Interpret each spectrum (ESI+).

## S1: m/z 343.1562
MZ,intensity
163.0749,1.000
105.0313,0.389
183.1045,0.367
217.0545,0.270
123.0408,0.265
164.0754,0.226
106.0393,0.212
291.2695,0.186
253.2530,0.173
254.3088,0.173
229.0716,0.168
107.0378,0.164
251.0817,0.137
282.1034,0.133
Tentatively Di(propylene glycol) dibenzoate, CC(COCC(C)OC(=O)c1ccccc1)OC(=O)c1ccccc1 (C20H22O5, [M+H]+). Much of the strong signal is not assigned to this ion. RT = 1.0 min

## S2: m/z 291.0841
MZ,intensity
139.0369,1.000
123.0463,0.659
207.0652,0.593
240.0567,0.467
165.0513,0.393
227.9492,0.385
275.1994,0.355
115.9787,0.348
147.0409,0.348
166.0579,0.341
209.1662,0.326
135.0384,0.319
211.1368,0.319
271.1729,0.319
Ion formula probably C15H15O6+. This scan alone may not settle the call. Much of the strong signal is not assigned to this ion. RT = 2.6 min

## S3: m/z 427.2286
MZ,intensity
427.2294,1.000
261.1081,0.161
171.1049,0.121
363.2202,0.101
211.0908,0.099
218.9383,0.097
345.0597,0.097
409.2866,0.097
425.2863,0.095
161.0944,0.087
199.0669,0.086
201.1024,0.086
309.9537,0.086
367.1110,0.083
Composition C20H36NaO8+; not identified further. Another ion of the same compound would help confirm this. RT = 4.6 min

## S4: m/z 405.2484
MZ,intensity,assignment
387.2367,1.000,C20H35O7+ loss of H2O
388.2431,0.301,
245.1379,0.220,C12H21O5+
369.2267,0.200,C20H33O6+ loss of 2 H2O
227.1259,0.179,C12H19O4+
263.1545,0.098,
143.1049,0.090,
370.2286,0.076,
171.1065,0.075,
385.2570,0.069,
290.1633,0.065,
217.1414,0.065,C11H21O4+
133.8546,0.062,
225.0977,0.061,C8H17O7+
Ion formula probably C20H37O8+. RT = 4.6 min

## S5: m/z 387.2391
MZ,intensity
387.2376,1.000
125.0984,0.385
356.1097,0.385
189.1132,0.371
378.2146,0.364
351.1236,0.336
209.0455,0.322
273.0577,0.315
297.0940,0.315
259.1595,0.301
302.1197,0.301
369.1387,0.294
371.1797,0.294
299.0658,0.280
Composition C20H35O7+; not identified further. Another ion of the same compound would help confirm this. Much of the strong signal is not assigned to this ion. RT = 4.6 min

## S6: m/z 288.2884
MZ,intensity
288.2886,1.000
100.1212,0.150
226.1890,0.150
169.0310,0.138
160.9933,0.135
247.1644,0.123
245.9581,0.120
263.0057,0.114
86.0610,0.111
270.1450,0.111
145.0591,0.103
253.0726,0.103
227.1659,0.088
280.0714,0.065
Ion formula probably C17H38NO2+. This scan alone may not settle the call. RT = 5.2 min

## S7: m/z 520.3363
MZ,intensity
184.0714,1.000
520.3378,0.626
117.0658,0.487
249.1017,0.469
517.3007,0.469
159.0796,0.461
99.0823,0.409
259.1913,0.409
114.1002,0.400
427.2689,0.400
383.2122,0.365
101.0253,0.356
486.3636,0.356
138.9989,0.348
Ion formula probably C26H51NO7P+. This scan alone may not settle the call. RT = 6.0 min

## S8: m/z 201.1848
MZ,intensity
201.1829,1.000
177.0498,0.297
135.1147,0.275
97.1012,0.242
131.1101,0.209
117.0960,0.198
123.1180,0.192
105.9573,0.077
Ion formula probably C12H25O2+. RT = 6.7 min

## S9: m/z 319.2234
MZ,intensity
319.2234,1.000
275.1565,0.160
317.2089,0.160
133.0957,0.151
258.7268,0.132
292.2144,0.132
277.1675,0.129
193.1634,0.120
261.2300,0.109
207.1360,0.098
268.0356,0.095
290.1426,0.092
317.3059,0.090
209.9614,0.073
Ion formula probably C18H32NaO3+. Another ion of the same compound would help confirm this. RT = 6.8 min

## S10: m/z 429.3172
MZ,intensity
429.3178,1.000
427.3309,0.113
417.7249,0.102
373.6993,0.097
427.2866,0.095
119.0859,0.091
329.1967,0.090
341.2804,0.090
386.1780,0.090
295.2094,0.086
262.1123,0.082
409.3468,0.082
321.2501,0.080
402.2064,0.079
Ion formula probably C22H46NaO6+. Another ion of the same compound would help confirm this. RT = 7.1 min

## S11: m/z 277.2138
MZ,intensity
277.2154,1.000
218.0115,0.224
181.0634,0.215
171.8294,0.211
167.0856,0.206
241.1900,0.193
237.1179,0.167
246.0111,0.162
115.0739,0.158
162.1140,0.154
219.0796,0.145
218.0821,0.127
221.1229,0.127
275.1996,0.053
Ion formula probably C16H30NaO2+. Another ion of the same compound would help confirm this. Much of the strong signal is not assigned to this ion. RT = 7.6 min

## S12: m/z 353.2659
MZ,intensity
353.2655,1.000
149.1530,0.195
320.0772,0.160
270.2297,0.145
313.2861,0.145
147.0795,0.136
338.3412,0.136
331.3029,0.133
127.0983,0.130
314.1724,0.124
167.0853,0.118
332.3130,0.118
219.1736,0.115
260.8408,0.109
Ion formula probably C19H38NaO4+. Another ion of the same compound would help confirm this. Much of the strong signal is not assigned to this ion. RT = 7.6 min

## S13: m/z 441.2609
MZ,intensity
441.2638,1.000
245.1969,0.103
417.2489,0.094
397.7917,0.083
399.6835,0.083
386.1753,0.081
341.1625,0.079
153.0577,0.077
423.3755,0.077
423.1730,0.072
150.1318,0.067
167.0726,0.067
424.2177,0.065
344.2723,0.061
Ion formula probably C22H42KO6+. Another ion of the same compound would help confirm this. RT = 7.8 min

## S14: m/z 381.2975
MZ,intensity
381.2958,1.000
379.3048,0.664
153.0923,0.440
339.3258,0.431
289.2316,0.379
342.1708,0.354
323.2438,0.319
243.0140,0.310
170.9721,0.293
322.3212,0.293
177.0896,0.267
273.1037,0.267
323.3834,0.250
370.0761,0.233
Ion formula probably C21H42NaO4+. Another ion of the same compound would help confirm this. Much of the strong signal is not assigned to this ion. RT = 8.0 min

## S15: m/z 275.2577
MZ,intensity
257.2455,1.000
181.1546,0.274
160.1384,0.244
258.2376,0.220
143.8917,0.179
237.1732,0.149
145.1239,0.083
Composition C16H35O3+; not identified further. This scan alone may not settle the call. RT = 8.0 min

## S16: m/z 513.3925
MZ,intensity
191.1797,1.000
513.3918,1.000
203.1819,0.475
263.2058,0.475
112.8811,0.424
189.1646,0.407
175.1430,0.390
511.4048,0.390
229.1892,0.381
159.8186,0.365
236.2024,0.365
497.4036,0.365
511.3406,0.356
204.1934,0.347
Ion formula probably C33H53O4+. Much of the strong signal is not assigned to this ion. RT = 8.5 min

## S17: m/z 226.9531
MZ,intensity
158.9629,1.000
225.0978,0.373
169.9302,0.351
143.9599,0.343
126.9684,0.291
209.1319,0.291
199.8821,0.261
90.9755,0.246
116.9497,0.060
Reads as inorganic or metal-containing ion. RT = 9.4 min

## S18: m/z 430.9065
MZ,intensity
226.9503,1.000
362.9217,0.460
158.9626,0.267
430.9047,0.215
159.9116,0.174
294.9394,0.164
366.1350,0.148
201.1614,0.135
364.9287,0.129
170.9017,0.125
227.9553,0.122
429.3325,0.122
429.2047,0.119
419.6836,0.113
Reads as inorganic or metal-containing ion. RT = 9.5 min

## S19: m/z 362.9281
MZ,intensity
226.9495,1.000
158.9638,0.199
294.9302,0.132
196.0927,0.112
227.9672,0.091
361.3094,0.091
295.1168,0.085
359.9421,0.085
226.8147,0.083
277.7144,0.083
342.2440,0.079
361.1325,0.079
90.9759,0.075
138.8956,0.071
Reads as inorganic or metal-containing ion. RT = 9.6 min

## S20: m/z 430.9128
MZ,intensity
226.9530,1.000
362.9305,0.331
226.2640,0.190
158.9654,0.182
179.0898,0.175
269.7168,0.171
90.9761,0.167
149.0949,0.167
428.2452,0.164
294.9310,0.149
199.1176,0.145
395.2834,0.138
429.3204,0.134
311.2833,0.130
Reads as inorganic or metal-containing ion. This scan alone may not settle the call. RT = 9.7 min

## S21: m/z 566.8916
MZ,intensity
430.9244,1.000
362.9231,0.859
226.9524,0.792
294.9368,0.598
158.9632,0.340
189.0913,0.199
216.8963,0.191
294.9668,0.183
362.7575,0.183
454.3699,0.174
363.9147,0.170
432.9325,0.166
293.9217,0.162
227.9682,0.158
Reads as inorganic or metal-containing ion. RT = 9.9 min

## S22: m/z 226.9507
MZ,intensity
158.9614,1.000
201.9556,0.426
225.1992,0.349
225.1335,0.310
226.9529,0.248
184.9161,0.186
Reads as inorganic or metal-containing ion. RT = 9.9 min

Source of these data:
Source: Homo sapiens
Acquired on: maXis
Preparation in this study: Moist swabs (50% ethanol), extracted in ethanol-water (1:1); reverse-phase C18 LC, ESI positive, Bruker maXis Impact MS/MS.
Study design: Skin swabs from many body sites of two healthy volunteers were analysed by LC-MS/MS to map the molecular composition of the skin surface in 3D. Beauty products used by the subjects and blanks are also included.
Material: skin swab
Study: 3D molecular analysis of skin surface -man -Woman. MS/MS Data
